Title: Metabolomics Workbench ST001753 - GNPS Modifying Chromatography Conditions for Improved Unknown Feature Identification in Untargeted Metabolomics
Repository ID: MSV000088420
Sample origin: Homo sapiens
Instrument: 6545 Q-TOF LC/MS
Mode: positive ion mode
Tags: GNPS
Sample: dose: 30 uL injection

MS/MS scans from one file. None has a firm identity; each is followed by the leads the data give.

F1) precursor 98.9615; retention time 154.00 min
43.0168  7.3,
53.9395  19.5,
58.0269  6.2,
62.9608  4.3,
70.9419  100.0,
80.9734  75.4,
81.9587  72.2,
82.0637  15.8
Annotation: Likely inorganic or metal-containing ion.

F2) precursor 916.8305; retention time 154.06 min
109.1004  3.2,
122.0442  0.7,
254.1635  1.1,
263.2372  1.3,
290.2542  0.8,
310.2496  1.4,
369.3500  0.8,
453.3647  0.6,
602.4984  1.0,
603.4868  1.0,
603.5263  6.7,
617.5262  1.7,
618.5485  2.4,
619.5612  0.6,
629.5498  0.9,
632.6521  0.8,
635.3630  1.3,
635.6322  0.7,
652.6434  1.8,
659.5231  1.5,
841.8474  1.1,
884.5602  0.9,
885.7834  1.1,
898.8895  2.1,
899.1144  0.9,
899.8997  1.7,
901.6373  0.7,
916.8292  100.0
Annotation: Ion formula probably C58H110NO6+.

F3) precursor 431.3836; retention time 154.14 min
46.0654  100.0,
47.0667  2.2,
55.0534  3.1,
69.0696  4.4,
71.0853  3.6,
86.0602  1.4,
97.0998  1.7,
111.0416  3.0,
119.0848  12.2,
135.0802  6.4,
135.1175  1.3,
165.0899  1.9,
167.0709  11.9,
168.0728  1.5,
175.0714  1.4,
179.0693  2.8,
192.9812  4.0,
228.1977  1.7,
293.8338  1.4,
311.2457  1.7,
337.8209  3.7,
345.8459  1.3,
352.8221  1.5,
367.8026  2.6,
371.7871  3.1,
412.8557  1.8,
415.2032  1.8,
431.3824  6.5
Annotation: By mass alone: 135.0802 C9H11O+, 119.0848 C9H11+, 46.0654 C2H8N+. Tentative formulas, best first: C24H51N2O4+ 0.16.

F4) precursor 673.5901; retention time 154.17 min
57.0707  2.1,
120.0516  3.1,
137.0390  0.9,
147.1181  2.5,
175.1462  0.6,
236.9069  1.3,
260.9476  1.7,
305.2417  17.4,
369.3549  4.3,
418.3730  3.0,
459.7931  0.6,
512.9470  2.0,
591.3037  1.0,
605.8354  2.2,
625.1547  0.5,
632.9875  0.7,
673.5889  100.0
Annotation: Ion formula probably C47H77O2+.

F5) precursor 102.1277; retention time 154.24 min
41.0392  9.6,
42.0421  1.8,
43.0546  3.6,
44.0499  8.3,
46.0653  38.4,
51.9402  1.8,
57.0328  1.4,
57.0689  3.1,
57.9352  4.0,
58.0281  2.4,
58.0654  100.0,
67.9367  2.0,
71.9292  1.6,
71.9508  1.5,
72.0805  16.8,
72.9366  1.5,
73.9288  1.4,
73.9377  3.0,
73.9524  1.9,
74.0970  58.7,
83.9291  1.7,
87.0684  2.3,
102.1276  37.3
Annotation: Likely Triethylamine, CCN(CC)CC (C6H15N, [M+H]+). Class: Organonitrogen compounds.
Assigned peaks: 41.0392 C3H5+ (loss of C3H11N); 44.0499 C2H6N+ (loss of C4H10); 46.0653 C2H8N+ (loss of C4H8); 58.0654 C3H8N+ (loss of C3H8); 72.0805 C4H10N+ (loss of C2H6); 74.0970 C4H12N+ (loss of C2H4); 102.1276 precursor
Possible structures for C6H15N [M+H]+ (probability): Triethylamine, CCN(CC)CC: 80%; not listed: 20%

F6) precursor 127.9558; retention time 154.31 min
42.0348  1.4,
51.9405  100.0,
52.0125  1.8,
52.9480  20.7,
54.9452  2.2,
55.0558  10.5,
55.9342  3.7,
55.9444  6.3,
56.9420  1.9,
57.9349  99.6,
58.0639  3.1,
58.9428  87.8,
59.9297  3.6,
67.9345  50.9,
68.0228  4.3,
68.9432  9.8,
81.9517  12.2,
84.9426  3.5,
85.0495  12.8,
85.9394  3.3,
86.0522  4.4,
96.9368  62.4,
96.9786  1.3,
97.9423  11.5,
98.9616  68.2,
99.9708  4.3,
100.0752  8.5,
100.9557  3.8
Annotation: Likely inorganic or metal-containing ion.

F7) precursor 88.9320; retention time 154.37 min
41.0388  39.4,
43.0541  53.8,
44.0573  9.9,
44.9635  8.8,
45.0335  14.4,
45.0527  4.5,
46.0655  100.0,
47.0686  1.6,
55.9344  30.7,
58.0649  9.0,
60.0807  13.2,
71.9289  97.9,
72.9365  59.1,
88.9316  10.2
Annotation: Reads as iron adduct ion (FeHO2+).

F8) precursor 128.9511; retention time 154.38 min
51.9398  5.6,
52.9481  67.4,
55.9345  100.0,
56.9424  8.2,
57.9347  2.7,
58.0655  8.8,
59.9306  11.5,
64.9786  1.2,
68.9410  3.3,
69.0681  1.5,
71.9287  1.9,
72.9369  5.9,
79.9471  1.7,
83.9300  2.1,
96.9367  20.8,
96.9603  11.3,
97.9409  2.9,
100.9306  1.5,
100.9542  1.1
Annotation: Likely inorganic or metal-containing ion.

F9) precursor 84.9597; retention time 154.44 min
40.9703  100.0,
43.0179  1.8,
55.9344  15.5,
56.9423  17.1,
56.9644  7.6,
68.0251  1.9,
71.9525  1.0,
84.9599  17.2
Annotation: Likely inorganic or metal-containing ion.

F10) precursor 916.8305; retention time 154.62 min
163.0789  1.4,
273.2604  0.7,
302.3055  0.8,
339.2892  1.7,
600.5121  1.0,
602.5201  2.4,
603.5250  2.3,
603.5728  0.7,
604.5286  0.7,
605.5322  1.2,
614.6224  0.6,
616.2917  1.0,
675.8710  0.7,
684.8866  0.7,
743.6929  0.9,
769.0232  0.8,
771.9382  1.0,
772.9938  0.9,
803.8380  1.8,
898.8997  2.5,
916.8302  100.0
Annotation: Ion formula probably C58H110NO6+.

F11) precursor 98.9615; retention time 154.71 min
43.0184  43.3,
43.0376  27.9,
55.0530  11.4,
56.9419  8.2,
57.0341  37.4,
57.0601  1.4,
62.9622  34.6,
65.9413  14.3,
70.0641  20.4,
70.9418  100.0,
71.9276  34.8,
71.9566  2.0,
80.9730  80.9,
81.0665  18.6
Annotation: Likely inorganic or metal-containing ion.

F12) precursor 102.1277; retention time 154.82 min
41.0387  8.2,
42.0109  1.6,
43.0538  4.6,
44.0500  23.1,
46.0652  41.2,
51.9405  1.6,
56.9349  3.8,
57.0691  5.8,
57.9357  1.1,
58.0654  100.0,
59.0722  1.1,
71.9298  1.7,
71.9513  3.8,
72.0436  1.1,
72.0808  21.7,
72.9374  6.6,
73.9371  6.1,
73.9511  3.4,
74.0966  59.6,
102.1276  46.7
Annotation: Likely Triethylamine, CCN(CC)CC (C6H15N, [M+H]+). Class: Organonitrogen compounds.
Assigned peaks: 41.0387 C3H5+ (loss of C3H11N); 43.0538 C3H7+ (loss of C3H9N); 44.0500 C2H6N+ (loss of C4H10); 46.0652 C2H8N+ (loss of C4H8); 57.0691 C4H9+ (loss of C2H7N); 58.0654 C3H8N+ (loss of C3H8); 72.0808 C4H10N+ (loss of C2H6); 74.0966 C4H12N+ (loss of C2H4); 102.1276 precursor
Possible structures for C6H15N [M+H]+ (probability): Triethylamine, CCN(CC)CC: 80%; not listed: 20%

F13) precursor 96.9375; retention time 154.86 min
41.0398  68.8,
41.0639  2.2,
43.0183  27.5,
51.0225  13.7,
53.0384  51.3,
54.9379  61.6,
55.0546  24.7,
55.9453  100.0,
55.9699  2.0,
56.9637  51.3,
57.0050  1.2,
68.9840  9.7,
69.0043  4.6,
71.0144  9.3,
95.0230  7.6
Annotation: Likely inorganic or metal-containing ion.

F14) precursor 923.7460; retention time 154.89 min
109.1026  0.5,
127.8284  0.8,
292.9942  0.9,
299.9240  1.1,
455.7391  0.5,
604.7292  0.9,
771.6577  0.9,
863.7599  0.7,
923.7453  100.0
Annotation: Ion formula probably C57H104KO6+.

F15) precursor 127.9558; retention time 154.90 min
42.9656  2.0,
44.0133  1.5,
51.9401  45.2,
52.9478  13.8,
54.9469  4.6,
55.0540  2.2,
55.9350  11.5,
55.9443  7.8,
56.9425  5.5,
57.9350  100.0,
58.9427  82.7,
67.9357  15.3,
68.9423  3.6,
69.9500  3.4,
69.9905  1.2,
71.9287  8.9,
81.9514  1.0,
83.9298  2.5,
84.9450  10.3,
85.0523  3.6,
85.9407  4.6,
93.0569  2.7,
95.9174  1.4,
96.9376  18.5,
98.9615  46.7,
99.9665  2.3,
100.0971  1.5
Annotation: Likely inorganic or metal-containing ion.

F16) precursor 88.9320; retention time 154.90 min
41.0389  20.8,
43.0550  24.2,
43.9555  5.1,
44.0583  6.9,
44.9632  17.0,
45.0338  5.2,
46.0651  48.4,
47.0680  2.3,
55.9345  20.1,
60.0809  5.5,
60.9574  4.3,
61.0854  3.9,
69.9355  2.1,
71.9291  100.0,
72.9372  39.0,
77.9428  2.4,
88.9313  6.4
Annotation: Reads as iron adduct ion (FeHO2+).

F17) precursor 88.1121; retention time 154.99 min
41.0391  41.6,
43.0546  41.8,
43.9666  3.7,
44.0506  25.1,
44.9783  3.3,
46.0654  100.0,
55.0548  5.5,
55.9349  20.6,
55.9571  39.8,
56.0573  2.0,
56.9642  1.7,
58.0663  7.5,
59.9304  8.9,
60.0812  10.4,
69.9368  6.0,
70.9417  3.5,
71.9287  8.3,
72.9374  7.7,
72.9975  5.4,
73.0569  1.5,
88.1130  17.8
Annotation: Ion formula probably C5H14N+. This spectrum alone may not be enough to confirm it.
Assigned peaks: 41.0391 C3H5+ (loss of C2H9N); 43.0546 C3H7+ (loss of C2H7N); 46.0654 C2H8N+ (loss of C3H6); 60.0812 C3H10N+ (loss of C2H4); 88.1130 precursor
Possible structures for C5H13N [M+H]+ (probability): N-ethylpropan-1-amine, CCCNCC: 10%; N,N-dimethylpropan-1-amine, CCCN(C)C: 5%; N-ethylpropan-2-amine, CCNC(C)C: 3%; not listed: 82%

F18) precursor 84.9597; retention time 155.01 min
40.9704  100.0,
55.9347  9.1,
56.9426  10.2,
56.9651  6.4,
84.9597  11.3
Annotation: Likely inorganic or metal-containing ion.

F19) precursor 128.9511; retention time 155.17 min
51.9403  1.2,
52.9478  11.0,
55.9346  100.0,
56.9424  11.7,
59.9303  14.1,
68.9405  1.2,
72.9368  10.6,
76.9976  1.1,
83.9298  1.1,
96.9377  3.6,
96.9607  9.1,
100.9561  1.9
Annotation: Likely inorganic or metal-containing ion.
